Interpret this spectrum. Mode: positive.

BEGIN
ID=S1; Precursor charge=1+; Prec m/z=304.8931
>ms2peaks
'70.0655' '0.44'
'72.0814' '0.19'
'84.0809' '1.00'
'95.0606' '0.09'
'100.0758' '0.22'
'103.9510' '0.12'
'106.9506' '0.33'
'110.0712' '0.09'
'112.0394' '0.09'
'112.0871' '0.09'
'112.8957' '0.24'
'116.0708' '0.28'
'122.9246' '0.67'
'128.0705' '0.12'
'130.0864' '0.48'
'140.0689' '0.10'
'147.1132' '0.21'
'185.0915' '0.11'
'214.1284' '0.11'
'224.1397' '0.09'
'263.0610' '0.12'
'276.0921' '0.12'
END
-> Low-mass fragments fit 100.0758 C5H10NO+, 95.0606 C5H7N2+, 84.0809 C5H10N+, 72.0814 C4H10N+, 70.0655 C4H8N+. Commonly read as 84.0809 (lysine or pipecolate immonium), 70.0655 (proline immonium), though other structures fit. Retention time: 0.3 min.

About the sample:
Source: Mus musculus
MS platform: Q Exactive
Study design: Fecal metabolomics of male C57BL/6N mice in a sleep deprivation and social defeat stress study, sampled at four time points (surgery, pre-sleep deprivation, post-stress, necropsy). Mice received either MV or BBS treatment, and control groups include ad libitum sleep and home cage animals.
Extract: methanol-water (1:1)
Sleep: sleep deprivation
Time: surgery
Treatment: MV
Method: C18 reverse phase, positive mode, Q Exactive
Strain: C57BL/6N
Latitude and longitude as deposited: 42.06 N, 87.67 W
Material: stool
Title: ONR Primary - Stool
Tags: sleep, GNPS, ONR, Stool, Metabolomics
MassIVE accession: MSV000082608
